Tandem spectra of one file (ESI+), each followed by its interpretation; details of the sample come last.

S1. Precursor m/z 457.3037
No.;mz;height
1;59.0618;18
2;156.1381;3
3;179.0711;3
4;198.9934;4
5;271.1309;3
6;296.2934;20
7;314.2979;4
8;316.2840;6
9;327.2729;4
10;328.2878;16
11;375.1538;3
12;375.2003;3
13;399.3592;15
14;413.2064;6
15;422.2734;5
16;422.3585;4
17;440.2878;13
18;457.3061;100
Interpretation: Precursor loses C2H8NO4P to 316.2840. RT 1.6 min.

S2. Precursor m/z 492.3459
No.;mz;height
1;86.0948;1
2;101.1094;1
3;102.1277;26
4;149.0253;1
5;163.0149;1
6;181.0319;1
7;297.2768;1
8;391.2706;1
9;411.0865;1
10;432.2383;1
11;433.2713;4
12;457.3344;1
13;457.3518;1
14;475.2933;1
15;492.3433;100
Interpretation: Precursor loses C3H9N to 433.2713. Fragments with one fitting formula: 102.1277 C6H16N+. RT 3.4 min.

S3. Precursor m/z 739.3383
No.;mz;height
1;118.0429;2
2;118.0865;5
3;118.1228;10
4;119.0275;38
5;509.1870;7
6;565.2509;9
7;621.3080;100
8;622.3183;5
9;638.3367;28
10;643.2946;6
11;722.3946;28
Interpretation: Fragments with one fitting formula: 118.1228 C6H16NO+, 118.0865 C5H12NO2+. RT 4.7 min.

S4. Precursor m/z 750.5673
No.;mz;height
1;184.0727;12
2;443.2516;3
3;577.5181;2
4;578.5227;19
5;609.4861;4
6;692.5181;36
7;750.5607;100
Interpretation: Formula candidates: C40H81NO9P+, score 0.22. RT 5.8 min.

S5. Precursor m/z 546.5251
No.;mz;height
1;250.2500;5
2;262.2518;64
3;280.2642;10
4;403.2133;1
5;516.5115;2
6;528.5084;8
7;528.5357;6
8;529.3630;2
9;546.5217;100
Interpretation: Ion formula probably C36H68NO2+. This ion alone may not settle the call. RT 6.4 min.
Assigned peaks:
  262.2518 C18H32N+
  280.2642 C18H34NO+
  546.5217 precursor

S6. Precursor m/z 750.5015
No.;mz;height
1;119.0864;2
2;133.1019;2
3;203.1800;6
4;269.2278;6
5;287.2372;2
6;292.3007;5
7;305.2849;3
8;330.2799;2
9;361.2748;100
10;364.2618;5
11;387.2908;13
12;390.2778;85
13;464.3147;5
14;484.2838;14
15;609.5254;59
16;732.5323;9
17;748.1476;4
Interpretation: Formula candidates: C42H73NO8P+, score 0.09. RT 6.9 min.

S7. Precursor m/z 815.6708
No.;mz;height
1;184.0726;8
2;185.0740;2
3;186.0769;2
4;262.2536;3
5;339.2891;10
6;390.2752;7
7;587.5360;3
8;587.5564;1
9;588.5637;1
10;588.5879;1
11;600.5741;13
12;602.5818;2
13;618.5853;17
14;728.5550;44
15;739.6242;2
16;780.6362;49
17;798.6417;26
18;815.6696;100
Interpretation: A weak lead: HexCer 40:2;O3, C46H87NO9, [M+NH4]+. RT 7.3 min.
Assigned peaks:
  184.0726 C9H12O4+•
  262.2536 C18H32N+
  339.2891 C21H39O3+
  390.2752 C24H38O4+•
  587.5360 C34H71N2O5+
  780.6362 C46H86NO8+ loss of H2O + NH3
  798.6417 C46H88NO9+ loss of NH3
  815.6696 precursor

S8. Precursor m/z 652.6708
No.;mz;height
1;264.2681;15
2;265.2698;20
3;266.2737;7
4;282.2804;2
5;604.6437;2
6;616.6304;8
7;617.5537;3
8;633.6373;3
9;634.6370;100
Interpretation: Formula candidates: C46H86N+, score 0.12. RT 8.4 min.

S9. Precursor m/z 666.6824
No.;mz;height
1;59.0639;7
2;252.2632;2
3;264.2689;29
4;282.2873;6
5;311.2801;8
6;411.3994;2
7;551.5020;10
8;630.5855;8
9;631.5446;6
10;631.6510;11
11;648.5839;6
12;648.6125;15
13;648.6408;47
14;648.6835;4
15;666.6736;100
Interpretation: Likely inorganic or metal-containing ion. This scan alone may not settle the call. RT 9.0 min.

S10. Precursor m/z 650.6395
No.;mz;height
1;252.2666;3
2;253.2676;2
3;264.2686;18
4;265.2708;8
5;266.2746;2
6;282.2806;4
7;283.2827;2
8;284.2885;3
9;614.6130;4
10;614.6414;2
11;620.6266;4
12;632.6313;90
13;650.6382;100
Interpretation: Precursor loses H2O to 632.6313. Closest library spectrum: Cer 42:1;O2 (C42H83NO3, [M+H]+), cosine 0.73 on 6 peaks; too weak to name it. RT 10.1 min.

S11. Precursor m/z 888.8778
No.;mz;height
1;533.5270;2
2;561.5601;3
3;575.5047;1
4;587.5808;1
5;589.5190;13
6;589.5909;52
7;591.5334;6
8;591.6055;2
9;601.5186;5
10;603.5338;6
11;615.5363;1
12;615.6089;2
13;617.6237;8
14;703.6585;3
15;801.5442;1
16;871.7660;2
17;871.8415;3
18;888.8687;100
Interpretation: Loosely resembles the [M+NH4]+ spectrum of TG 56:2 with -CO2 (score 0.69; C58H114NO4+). RT 11.7 min.

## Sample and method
Organism or sample type: Mus musculus
Study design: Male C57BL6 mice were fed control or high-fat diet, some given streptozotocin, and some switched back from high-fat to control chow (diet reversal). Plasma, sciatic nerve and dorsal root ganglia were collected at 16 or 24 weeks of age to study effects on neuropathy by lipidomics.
Strain: C57BL/6
Treatment: high-fat diet plus streptozotocin
Time: 24 weeks of age
Material: sciatic nerve
Project: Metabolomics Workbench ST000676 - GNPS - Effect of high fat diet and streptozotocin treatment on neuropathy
